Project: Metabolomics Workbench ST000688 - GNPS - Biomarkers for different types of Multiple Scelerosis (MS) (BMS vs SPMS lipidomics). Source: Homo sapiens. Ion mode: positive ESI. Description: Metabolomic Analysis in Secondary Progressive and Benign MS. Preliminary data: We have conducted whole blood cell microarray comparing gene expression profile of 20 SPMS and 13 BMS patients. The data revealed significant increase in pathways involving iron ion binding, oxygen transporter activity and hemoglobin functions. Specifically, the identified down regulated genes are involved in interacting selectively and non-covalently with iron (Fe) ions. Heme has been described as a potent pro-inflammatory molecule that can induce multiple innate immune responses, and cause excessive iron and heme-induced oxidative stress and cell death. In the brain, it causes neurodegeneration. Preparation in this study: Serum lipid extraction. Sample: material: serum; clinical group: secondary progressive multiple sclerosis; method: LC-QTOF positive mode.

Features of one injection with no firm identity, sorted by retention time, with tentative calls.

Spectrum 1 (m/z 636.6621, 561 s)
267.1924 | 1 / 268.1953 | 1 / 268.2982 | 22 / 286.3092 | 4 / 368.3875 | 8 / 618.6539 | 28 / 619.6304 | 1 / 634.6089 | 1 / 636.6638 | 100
Tentatively N-[(2S,3R)-3-hydroxyoctadecan-2-yl]tetracosanamide, CCCCCCCCCCCCCCCCCCCCCCCC(=O)NC(C)C(O)CCCCCCCCCCCCCCC or a related isomer (C42H85NO2, [M+H]+). (p = 0.53).
Possible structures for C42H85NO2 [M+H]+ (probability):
- N-[(2S,3R)-3-hydroxyoctadecan-2-yl]tetracosanamide, CCCCCCCCCCCCCCCCCCCCCCCC(=O)NC(C)C(O)CCCCCCCCCCCCCCC 0.53
- N-(1-hydroxyoctadecan-2-yl)tetracosanamide, CCCCCCCCCCCCCCCCCCCCCCCC(=O)NC(CO)CCCCCCCCCCCCCCCC 0.05
- not listed 0.42
Assigned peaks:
- 268.2982 C18H38N+
- 286.3092 C18H40NO+
- 368.3875 C24H50NO+
- 618.6539 C42H84NO+ loss of H2O
- 636.6638 C42H86NO2+ (precursor)

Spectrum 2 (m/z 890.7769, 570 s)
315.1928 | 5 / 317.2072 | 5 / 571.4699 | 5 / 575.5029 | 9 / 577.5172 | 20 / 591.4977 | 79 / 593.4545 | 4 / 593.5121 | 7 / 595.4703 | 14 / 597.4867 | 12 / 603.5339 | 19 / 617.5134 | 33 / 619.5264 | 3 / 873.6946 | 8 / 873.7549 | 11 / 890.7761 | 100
Ion formula probably C55H104NO7+.
Assigned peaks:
- 315.1928 C20H27O3+
- 575.5029 C37H67O4+
- 577.5172 C37H69O4+
- 591.4977 C37H67O5+
- 593.5121 C37H69O5+
- 603.5339 C39H71O4+
- 617.5134 C39H69O5+
- 873.7549 C55H101O7+ loss of NH3
- 890.7761 C55H104NO7+ (precursor)

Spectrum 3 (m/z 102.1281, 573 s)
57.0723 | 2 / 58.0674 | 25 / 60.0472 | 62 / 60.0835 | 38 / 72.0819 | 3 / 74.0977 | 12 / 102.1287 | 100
Ion formula probably C6H16N+. Much of the strong signal is not assigned to this ion.

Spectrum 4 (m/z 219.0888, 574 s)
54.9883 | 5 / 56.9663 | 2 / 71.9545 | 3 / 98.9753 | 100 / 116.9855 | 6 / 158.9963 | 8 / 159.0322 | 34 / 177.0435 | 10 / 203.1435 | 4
Likely metal adduct ion. (p = 0.71)

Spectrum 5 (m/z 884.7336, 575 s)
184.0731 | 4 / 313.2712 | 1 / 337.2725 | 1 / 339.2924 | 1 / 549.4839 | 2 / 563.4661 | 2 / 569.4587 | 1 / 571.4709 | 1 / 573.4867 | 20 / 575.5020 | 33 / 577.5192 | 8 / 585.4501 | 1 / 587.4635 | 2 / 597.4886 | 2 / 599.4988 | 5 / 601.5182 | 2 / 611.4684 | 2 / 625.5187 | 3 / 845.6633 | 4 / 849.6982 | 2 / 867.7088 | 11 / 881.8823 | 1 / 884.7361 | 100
Ion formula probably C55H98NO7+.
Assigned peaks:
- 184.0731 C9H12O4+•
- 313.2712 C19H37O3+
- 549.4839 C35H65O4+
- 563.4661 C35H63O5+
- 573.4867 C37H65O4+
- 575.5020 C37H67O4+
- 577.5192 C37H69O4+
- 587.4635 C37H63O5+
- 597.4886 C39H65O4+
- 599.4988 C39H67O4+
- 601.5182 C39H69O4+
- 611.4684 C39H63O5+
- 625.5187 C41H69O4+
- 849.6982 C55H93O6+ loss of H2O + NH3
- 867.7088 C55H95O7+ loss of NH3
- 884.7361 C55H98NO7+ (precursor)

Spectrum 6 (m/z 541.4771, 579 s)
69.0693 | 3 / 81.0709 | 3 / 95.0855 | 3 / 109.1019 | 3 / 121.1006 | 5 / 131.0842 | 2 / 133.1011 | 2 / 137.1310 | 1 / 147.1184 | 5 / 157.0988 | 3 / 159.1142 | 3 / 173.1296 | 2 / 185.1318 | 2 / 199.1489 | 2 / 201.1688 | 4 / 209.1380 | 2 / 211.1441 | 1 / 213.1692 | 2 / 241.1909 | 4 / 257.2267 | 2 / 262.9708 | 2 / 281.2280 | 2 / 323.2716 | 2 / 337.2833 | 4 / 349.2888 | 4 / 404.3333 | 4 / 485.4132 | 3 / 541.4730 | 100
Ion formula probably C40H61+.

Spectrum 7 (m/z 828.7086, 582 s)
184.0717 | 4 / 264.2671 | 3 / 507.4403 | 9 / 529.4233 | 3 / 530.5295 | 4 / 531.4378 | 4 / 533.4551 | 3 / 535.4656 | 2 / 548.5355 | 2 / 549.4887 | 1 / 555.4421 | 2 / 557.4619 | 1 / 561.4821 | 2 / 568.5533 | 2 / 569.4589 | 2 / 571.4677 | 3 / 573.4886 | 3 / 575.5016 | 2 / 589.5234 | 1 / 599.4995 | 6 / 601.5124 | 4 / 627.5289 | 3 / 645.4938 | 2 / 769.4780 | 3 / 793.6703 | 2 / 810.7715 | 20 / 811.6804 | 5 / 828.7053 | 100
Ion formula probably C52H94NO6+. (p = 0.85).
Assigned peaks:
- 184.0717 C9H12O4+•
- 264.2671 C18H34N+
- 507.4403 C32H59O4+
- 529.4233 C34H57O4+
- 530.5295 C36H68NO+
- 531.4378 C34H59O4+
- 533.4551 C34H61O4+
- 548.5355 C36H70NO2+
- 549.4887 C35H65O4+
- 555.4421 C36H59O4+
- 569.4589 C37H61O4+
- 571.4677 C37H63O4+
- 573.4886 C37H65O4+
- 575.5016 C37H67O4+
- 599.4995 C39H67O4+
- 627.5289 C41H71O4+
- 645.4938 C39H67NO6+•
- 793.6703 C52H89O5+ loss of H2O + NH3
- 811.6804 C52H91O6+ loss of NH3
- 828.7053 C52H94NO6+ (precursor)

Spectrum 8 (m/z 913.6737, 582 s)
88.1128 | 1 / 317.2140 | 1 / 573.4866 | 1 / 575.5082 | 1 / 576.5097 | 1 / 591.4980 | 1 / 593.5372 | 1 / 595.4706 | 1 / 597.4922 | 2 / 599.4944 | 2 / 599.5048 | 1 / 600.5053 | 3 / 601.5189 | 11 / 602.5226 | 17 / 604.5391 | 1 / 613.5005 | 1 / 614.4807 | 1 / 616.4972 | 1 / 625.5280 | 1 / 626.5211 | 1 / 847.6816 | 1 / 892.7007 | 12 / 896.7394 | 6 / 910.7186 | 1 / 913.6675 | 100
Ion formula probably C57H94KO6+.
Assigned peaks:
- 573.4866 C37H65O4+
- 591.4980 C37H67O5+
- 593.5372 C40H74K+
- 599.4944 C41H68K+
- 599.5048 C39H67O4+
- 600.5053 C41H69K+•
- 601.5189 C39H69O4+
- 602.5226 C39H70O4+•
- 613.5005 C43H65O2+
- 625.5280 C40H74KO2+
- 913.6675 C57H94KO6+ (precursor)

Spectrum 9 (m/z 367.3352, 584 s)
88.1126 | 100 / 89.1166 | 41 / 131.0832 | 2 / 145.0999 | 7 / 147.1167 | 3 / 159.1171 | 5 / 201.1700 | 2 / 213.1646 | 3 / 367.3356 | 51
Small ions: 159.1171 C12H15+, 88.1126 C5H14N+.

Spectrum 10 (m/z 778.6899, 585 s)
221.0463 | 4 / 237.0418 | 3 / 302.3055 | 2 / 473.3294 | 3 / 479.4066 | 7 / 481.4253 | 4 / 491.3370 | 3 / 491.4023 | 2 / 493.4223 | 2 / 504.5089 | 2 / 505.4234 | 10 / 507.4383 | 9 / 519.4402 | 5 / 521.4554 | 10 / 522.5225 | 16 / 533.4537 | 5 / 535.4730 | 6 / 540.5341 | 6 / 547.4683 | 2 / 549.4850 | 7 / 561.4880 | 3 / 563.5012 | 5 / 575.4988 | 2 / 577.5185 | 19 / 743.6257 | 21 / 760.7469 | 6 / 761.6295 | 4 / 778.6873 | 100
Composition C48H92NO6+; not identified further. (p = 0.92).
Assigned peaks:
- 302.3055 C18H40NO2+
- 479.4066 C30H55O4+
- 481.4253 C30H57O4+
- 493.4223 C31H57O4+
- 505.4234 C32H57O4+
- 507.4383 C32H59O4+
- 519.4402 C33H59O4+
- 521.4554 C33H61O4+
- 522.5225 C34H68NO2+
- 533.4537 C34H61O4+
- 535.4730 C34H63O4+
- 540.5341 C34H70NO3+
- 547.4683 C35H63O4+
- 549.4850 C35H65O4+
- 561.4880 C36H65O4+
- 563.5012 C36H67O4+
- 575.4988 C37H67O4+
- 577.5185 C37H69O4+
- 778.6873 C48H92NO6+ (precursor)

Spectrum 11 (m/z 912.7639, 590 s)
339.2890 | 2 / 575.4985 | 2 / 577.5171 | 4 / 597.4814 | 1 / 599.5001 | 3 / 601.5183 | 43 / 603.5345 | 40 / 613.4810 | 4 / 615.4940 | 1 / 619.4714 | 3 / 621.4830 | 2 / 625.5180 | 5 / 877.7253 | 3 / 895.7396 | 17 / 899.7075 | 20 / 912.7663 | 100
Ion formula probably C57H102NO7+.
Assigned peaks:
- 575.4985 C37H67O4+
- 577.5171 C37H69O4+
- 599.5001 C39H67O4+
- 601.5183 C39H69O4+
- 603.5345 C39H71O4+
- 613.4810 C39H65O5+
- 625.5180 C41H69O4+
- 877.7253 C57H97O6+ loss of H2O + NH3
- 895.7396 C57H99O7+ loss of NH3
- 912.7663 C57H102NO7+ (precursor)

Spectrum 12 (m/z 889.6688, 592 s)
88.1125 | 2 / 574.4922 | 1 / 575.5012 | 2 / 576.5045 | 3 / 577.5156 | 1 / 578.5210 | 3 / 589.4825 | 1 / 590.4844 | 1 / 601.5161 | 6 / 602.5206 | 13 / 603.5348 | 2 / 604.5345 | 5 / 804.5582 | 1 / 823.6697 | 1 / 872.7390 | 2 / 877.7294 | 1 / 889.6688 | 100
Ion formula probably C55H94KO6+.
Assigned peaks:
- 575.5012 C37H67O4+
- 576.5045 C39H69K+•
- 577.5156 C37H69O4+
- 578.5210 C39H71K+•
- 589.4825 C37H65O5+
- 601.5161 C39H69O4+
- 602.5206 C41H71K+•
- 603.5348 C39H71O4+
- 604.5345 C41H73K+•
- 889.6688 C55H94KO6+ (precursor)

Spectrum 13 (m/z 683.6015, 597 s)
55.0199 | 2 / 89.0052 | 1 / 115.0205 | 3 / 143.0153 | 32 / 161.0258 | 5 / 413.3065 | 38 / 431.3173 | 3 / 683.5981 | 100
Tentatively octadecyl 3-(3-octadecoxy-3-oxopropyl)sulfanylpropanoate, CCCCCCCCCCCCCCCCCCOC(=O)CCSCCC(=O)OCCCCCCCCCCCCCCCCCC or a related isomer (C42H82O4S, [M+H]+). (p = 0.62).
Possible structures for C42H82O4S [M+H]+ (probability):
- octadecyl 3-(3-octadecoxy-3-oxopropyl)sulfanylpropanoate, CCCCCCCCCCCCCCCCCCOC(=O)CCSCCC(=O)OCCCCCCCCCCCCCCCCCC 0.62
- not listed 0.38
Assigned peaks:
- 115.0205 C5H7OS+
- 143.0153 C6H7O2S+
- 161.0258 C6H9O3S+
- 413.3065 C24H45O3S+
- 431.3173 C24H47O4S+
- 683.5981 C42H83O4S+ (precursor)

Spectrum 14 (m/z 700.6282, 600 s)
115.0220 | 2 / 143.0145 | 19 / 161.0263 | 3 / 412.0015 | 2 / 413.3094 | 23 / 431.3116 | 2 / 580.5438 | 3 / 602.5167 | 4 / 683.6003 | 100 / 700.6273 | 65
Tentatively octadecyl 3-(3-octadecoxy-3-oxopropyl)sulfanylpropanoate, CCCCCCCCCCCCCCCCCCOC(=O)CCSCCC(=O)OCCCCCCCCCCCCCCCCCC or a related isomer (C42H82O4S, [M+NH4]+). (p = 0.52).
Possible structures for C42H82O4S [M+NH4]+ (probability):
- octadecyl 3-(3-octadecoxy-3-oxopropyl)sulfanylpropanoate, CCCCCCCCCCCCCCCCCCOC(=O)CCSCCC(=O)OCCCCCCCCCCCCCCCCCC 0.52
- CC(C)CCCCCCCCCCCCCCCOC(=O)CCSCCC(=O)OCCCCCCCCCCCCCCCC(C)C 0.11
- not listed 0.37
Assigned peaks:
- 602.5167 C35H72NO4S+ loss of C7H14
- 683.6003 C42H83O4S+ loss of NH3
- 700.6273 C42H86NO4S+ (precursor)

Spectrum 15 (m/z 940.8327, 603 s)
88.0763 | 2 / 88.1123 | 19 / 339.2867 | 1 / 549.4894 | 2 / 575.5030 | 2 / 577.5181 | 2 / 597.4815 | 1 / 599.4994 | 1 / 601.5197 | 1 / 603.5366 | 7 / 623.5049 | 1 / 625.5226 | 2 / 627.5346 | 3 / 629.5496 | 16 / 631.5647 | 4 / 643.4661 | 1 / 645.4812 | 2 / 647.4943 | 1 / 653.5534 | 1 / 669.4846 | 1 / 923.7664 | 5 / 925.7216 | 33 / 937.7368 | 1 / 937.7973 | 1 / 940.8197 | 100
Ion formula probably C60H110NO6+. Class: Glycerolipids. (p = 0.90).
Assigned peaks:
- 575.5030 C37H67O4+
- 577.5181 C37H69O4+
- 603.5366 C39H71O4+
- 627.5346 C41H71O4+
- 629.5496 C41H73O4+
- 631.5647 C41H75O4+
- 940.8197 C60H110NO6+ (precursor)

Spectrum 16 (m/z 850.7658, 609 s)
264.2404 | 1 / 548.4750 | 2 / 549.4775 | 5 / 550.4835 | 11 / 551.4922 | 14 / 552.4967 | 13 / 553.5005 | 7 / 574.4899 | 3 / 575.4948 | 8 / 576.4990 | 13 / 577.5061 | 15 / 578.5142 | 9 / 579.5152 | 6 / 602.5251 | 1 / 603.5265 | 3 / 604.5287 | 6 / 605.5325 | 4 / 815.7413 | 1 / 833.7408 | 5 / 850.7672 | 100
Losses from the precursor: NH3 to 833.7408. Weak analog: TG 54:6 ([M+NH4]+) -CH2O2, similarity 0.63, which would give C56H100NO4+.

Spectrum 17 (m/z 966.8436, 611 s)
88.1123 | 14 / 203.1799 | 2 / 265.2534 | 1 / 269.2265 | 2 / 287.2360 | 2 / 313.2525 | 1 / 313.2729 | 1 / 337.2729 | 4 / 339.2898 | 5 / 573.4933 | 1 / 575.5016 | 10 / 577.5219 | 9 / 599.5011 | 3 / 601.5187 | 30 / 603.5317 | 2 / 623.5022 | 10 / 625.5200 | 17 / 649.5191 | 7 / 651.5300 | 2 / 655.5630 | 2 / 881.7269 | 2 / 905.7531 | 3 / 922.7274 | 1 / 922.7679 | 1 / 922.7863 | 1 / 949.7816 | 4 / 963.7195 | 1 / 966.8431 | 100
Ion formula probably C62H112NO6+. (p = 0.70).
Assigned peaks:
- 203.1799 C15H23+
- 269.2265 C20H29+
- 287.2360 C20H31O+
- 313.2729 C19H37O3+
- 337.2729 C21H37O3+
- 339.2898 C21H39O3+
- 575.5016 C37H67O4+
- 599.5011 C39H67O4+
- 601.5187 C39H69O4+
- 603.5317 C39H71O4+
- 623.5022 C41H67O4+
- 625.5200 C41H69O4+
- 651.5300 C43H71O4+
- 655.5630 C43H75O4+
- 922.7863 C59H104NO6+ loss of C3H8
- 966.8431 C62H112NO6+ (precursor)

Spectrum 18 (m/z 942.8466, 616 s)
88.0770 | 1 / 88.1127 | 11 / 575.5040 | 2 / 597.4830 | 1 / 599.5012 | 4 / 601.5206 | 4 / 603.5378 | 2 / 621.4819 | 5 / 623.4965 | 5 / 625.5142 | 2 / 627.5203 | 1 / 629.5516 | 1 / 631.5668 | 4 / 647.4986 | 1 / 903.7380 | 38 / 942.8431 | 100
Ion formula probably C60H112NO6+.

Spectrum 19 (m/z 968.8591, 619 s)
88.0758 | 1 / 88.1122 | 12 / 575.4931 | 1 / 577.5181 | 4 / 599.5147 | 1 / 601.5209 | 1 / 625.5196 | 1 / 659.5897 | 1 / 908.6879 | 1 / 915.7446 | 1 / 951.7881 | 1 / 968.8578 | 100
Ion formula probably C62H114NO6+. This scan alone may not settle the call. (p = 0.76).
Assigned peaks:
- 577.5181 C37H69O4+
- 601.5209 C39H69O4+
- 625.5196 C41H69O4+
- 968.8578 C62H114NO6+ (precursor)
